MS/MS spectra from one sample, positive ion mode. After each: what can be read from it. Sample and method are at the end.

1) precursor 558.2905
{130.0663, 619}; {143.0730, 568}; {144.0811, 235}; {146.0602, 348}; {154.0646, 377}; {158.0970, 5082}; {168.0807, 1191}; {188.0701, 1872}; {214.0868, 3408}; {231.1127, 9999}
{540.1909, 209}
Small ions: 158.0970 C11H12N+, 130.0663 C9H8N+. Observed at 6.8 min.

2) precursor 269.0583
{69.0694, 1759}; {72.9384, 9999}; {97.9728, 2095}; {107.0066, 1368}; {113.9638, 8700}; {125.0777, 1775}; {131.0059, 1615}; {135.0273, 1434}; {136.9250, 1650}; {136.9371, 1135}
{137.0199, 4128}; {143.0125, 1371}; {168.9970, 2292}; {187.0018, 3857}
Precursor loses C6H10O5 to 107.0066. Small ions: 69.0694 C5H9+. Observed at 6.9 min.

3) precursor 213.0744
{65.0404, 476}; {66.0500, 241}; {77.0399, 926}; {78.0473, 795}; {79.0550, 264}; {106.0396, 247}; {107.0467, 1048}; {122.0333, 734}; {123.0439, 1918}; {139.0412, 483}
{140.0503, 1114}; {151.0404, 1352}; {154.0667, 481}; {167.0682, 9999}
Best ion formula, uncertain: C10H13O5+. This spectrum alone may not be enough to confirm it. Observed at 6.7 min.

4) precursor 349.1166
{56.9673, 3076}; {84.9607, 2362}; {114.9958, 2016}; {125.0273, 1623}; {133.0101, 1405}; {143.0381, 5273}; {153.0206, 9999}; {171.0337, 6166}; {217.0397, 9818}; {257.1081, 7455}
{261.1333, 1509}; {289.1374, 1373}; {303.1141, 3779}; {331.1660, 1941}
Best ion formula, uncertain: C15H22KN2O5+. This ion alone may not settle the call. Observed at 6.8 min.

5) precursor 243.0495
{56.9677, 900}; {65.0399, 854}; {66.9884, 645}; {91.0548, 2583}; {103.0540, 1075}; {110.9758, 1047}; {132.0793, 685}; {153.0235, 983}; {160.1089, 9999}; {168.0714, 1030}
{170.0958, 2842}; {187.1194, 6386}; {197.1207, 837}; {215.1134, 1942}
Small ions: 91.0548 C7H7+. Observed at 6.8 min.

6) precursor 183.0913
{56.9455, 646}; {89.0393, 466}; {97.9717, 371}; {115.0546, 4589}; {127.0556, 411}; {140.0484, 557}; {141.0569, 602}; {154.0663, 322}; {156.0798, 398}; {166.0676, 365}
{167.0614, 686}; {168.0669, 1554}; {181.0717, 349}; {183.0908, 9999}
Best ion formula, uncertain: C12H11N2+. This spectrum alone may not be enough to confirm it. (p = 0.67). Observed at 6.8 min.
Structure candidates for C12H10N2 [M+H]+, most likely first: Harman, Cc1nccc2c1[nH]c1ccccc12 (0.51) | none of these (0.49)
Assigned peaks: m/z 89.0393 C7H5+ loss of C5H6N2 | m/z 115.0546 C9H7+ loss of C3H4N2 | m/z 141.0569 C10H7N+• | m/z 154.0663 C11H8N+ loss of CH3N | m/z 167.0614 C11H7N2+ loss of CH4

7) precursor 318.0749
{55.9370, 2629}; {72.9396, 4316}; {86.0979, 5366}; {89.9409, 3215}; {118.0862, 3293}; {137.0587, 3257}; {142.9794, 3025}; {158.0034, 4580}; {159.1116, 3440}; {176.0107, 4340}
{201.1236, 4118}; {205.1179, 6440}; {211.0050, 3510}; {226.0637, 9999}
Small ions: 118.0862 C5H12NO2+. Observed at 6.9 min.

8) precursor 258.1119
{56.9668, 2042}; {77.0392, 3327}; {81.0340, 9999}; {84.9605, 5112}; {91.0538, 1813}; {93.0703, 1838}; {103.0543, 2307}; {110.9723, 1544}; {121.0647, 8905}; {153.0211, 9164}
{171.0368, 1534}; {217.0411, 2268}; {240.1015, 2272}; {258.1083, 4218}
Ion C15H16NO3+, likely [M+H]+ of C15H15NO3; structure open. (p = 0.87). Observed at 6.9 min.
Assigned peaks: m/z 77.0392 C6H5+ loss of C9H11NO3 | m/z 81.0340 C5H5O+ loss of C10H11NO2 | m/z 91.0538 C7H7+ loss of C8H9NO3 | m/z 93.0703 C7H9+ loss of C8H7NO3 | m/z 103.0543 C8H7+ loss of C7H9NO3 | m/z 121.0647 C8H9O+ loss of C7H7NO2 | m/z 240.1015 C15H14NO2+ loss of H2O

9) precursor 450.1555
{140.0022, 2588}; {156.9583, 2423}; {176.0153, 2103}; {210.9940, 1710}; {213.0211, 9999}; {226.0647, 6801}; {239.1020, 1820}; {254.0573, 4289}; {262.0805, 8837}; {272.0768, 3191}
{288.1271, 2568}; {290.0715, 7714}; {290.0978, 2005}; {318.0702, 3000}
Formula candidates: C20H29NNaO7S+, score 0.12. Observed at 6.9 min.

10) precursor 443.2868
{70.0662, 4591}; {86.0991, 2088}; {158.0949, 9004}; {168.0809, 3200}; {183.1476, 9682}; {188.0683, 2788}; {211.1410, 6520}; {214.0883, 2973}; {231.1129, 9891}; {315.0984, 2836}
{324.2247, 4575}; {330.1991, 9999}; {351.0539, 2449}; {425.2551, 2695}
Ion C21H39N4O6+, likely [M+H]+ of C21H38N4O6; structure open. A better scan would help confirm this. (p = 0.88). Observed at 6.7 min.
Assigned peaks: m/z 70.0662 C4H8N+ | m/z 168.0809 C12H10N+ | m/z 211.1410 C6H19N4O4+ | m/z 231.1129 C13H15N2O2+ | m/z 425.2551 C21H35N3O6+•

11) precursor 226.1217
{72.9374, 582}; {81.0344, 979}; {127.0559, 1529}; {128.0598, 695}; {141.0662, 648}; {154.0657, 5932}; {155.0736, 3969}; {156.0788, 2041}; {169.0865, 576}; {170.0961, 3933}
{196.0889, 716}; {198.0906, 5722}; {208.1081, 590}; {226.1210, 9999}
Precursor loses C2H4 to 198.0906. Formula candidates: C15H16NO+, score 0.95. Top candidate: [M+H]+ of C15H15NO. Assuming C15H16NO+: main product ions: 198.0906 C13H12NO+, 170.0961 C12H12N+, 154.0657 C11H8N+, 81.0344 C5H5O+. Observed at 6.9 min.

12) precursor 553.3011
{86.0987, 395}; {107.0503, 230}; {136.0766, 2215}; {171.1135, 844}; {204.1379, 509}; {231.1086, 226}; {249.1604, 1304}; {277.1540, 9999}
Best ion formula, uncertain: C30H41N4O6+. (p = 0.59). Observed at 6.7 min.
Assigned peaks: m/z 136.0766 C8H10NO+ | m/z 171.1135 C8H15N2O2+ | m/z 204.1379 C13H18NO+ | m/z 249.1604 C14H21N2O2+ | m/z 277.1540 C15H21N2O3+

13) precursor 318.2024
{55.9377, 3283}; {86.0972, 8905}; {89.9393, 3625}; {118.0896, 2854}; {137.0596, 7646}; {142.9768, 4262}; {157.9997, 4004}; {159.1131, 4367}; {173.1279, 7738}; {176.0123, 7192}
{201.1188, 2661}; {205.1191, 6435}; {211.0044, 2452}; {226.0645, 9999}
Small ions: 86.0972 C5H12N+. Observed at 6.8 min.

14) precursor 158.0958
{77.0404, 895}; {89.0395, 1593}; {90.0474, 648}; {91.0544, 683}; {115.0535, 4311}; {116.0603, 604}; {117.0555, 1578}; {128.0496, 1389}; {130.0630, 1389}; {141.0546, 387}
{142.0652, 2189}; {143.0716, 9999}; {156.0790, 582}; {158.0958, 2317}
Composition C11H12N+; not identified further. May be an in-source fragment. Observed at 6.8 min.

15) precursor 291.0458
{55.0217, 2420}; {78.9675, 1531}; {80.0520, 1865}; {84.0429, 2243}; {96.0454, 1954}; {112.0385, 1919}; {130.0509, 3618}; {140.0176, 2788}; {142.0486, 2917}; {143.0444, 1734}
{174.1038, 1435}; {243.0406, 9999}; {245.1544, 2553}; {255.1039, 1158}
Best ion formula, uncertain: C10H15N2O4S2+. Observed at 6.9 min.

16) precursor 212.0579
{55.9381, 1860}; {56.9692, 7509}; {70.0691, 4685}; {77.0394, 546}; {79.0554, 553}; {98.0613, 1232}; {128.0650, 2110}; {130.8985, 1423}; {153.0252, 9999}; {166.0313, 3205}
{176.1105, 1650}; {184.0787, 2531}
Small ions: 98.0613 C5H8NO+, 79.0554 C6H7+, 77.0394 C6H5+. Observed at 6.9 min.

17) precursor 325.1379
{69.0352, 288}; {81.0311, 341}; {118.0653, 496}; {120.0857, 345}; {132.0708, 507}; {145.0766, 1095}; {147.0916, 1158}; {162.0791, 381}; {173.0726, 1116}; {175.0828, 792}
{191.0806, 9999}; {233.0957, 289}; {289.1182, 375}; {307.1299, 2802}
Likely Quinoxalinedione + 2Methyl +, Cc1cc2[nH]c(=O)c(=O)n(CC(O)C(O)C(O)CO)c2cc1C (C15H20N2O6, [M+H]+). (p = 0.76). Observed at 6.8 min.
Structure candidates for C15H20N2O6 [M+H]+, most likely first: Quinoxalinedione + 2Methyl +, Cc1cc2[nH]c(=O)c(=O)n(CC(O)C(O)C(O)CO)c2cc1C (0.76) | Cc1cc2[nH]c(=O)c(=O)[nH]c2c(CC(O)C(O)C(O)CO)c1C (0.05) | none of these (0.19)
Assigned peaks: m/z 118.0653 C8H8N+ | m/z 145.0766 C9H9N2+ loss of C6H12O6 | m/z 147.0916 C9H11N2+ loss of C6H10O6 | m/z 191.0806 C10H11N2O2+ loss of C5H10O4 | m/z 307.1299 C15H19N2O5+ loss of H2O

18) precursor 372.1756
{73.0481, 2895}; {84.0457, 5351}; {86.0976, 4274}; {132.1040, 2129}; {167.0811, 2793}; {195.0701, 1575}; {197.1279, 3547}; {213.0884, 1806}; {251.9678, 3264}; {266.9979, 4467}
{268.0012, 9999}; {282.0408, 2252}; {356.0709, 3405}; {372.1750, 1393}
Small ions: 86.0976 C5H12N+. Observed at 6.9 min.

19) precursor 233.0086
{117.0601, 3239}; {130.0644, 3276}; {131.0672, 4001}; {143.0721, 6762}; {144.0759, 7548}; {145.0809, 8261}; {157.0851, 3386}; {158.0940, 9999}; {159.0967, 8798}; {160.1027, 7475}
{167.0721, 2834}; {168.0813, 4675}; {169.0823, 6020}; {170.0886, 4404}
No confident match or formula. Observed at 6.9 min.

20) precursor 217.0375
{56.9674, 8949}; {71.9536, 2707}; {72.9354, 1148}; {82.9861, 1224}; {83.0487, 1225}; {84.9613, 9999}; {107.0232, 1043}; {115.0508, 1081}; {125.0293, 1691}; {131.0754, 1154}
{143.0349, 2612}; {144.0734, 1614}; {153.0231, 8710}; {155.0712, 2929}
Precursor loses CH2O2 + H2O to 153.0231. Observed at 6.9 min.

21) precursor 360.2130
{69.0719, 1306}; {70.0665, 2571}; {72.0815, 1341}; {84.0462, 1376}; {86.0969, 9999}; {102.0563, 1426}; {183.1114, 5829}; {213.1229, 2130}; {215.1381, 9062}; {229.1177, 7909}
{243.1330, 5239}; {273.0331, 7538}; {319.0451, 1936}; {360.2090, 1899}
Tentatively Ile-Glu-Val, CCC(C)C(N)C(=O)NC(CCC(=O)O)C(=O)NC(C(=O)O)C(C)C or a related isomer (C16H29N3O6, [M+H]+). (p = 0.52). Observed at 6.8 min.
Structure candidates for C16H29N3O6 [M+H]+, most likely first: Ile-Glu-Val, CCC(C)C(N)C(=O)NC(CCC(=O)O)C(=O)NC(C(=O)O)C(C)C (0.43) | Leu-Glu-Val, CC(C)CC(N)C(=O)NC(CCC(=O)O)C(=O)NC(C(=O)O)C(C)C (0.09) | none of these (0.48)
Assigned peaks: m/z 72.0815 C4H10N+ | m/z 86.0969 C5H12N+ | m/z 213.1229 C10H17N2O3+ loss of C6H13NO3 | m/z 215.1381 C10H19N2O3+ loss of C6H11NO3 | m/z 229.1177 C10H17N2O4+ loss of C6H13NO2 | m/z 243.1330 C11H19N2O4+ loss of C5H11NO2

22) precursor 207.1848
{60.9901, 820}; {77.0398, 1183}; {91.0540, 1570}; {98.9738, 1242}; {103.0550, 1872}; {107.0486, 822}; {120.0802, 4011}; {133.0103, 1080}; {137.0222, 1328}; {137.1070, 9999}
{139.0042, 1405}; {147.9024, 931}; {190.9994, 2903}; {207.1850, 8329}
Ion C13H23N2+, likely [M+H]+ of C13H22N2; structure open. (p = 0.78). Observed at 6.7 min.
Assigned peaks: m/z 77.0398 C6H5+ loss of C7H18N2 | m/z 91.0540 C7H7+ loss of C6H16N2 | m/z 103.0550 C8H7+ loss of C5H16N2 | m/z 120.0802 C8H10N+ loss of C5H13N | m/z 137.1070 C8H13N2+ loss of C5H10 | m/z 207.1850 precursor

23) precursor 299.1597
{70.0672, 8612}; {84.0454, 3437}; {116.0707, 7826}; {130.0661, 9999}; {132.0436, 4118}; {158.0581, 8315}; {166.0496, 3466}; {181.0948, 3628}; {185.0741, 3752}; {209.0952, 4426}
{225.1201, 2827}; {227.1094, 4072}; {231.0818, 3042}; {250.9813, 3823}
Best ion formula, uncertain: C14H23N2O5+. Observed at 6.7 min.

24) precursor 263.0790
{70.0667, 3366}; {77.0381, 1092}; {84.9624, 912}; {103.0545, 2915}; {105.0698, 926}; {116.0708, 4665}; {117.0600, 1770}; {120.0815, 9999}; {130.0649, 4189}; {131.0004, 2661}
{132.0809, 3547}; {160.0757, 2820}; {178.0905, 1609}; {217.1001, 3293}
Small ions: 132.0809 C9H10N+, 130.0649 C9H8N+, 120.0815 C8H10N+, 116.0708 C5H10NO2+, 105.0698 C8H9+, 103.0545 C8H7+, 77.0381 C6H5+. Formula candidates: C9H16N2O5P+, score 0.36; C10H16ClN2O4+, score 0.28; C14H12N2NaO2+, score 0.09. Observed at 6.9 min.

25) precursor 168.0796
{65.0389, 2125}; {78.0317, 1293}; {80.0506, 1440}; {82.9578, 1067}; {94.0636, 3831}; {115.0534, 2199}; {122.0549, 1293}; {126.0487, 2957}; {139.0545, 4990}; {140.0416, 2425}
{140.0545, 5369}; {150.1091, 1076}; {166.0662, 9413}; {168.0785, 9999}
Best ion formula, uncertain: C12H10N+. Observed at 6.8 min.

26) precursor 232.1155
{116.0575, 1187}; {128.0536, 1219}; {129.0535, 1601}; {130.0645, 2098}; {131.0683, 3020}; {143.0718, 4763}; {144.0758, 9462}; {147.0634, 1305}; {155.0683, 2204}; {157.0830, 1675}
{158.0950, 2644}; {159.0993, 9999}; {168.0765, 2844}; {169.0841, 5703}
Best ion formula, uncertain: C13H15N2O2+. The selected precursor is its M+1 isotope peak. Observed at 6.8 min.

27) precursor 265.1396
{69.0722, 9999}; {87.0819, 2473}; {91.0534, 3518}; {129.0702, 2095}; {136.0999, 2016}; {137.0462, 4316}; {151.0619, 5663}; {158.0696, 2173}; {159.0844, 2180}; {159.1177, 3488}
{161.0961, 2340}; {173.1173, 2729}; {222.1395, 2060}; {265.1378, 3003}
Small ions: 159.1177 C12H15+. Observed at 6.8 min.

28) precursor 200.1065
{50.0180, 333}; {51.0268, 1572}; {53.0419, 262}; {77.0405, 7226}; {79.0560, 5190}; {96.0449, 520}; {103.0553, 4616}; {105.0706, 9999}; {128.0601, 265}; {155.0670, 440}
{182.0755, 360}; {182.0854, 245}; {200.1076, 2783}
Best ion formula, uncertain: C13H14NO+. This spectrum alone may not be enough to confirm it. (p = 0.57). Observed at 6.7 min.
Assigned peaks: m/z 96.0449 C5H6NO+ loss of C8H8 | m/z 103.0553 C8H7+ loss of C5H7NO | m/z 105.0706 C8H9+ loss of C5H5NO | m/z 200.1076 precursor

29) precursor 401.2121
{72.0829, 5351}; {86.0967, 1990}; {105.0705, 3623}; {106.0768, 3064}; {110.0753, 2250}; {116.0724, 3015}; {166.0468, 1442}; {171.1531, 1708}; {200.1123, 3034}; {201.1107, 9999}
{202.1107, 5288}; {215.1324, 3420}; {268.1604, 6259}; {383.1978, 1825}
The ion at 201.1107 would be the monomer if this is a proton-bound dimer. Small ions: 105.0705 C8H9+, 86.0967 C5H12N+. Observed at 6.7 min.

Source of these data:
Source given for the study: vinegar
Instrument: Agilent 5977B,  TripleTOF5600
Material: commercial vinegar
Study: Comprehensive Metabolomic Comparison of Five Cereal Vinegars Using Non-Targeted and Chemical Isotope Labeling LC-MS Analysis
Tags: GC-MS, LC-MS
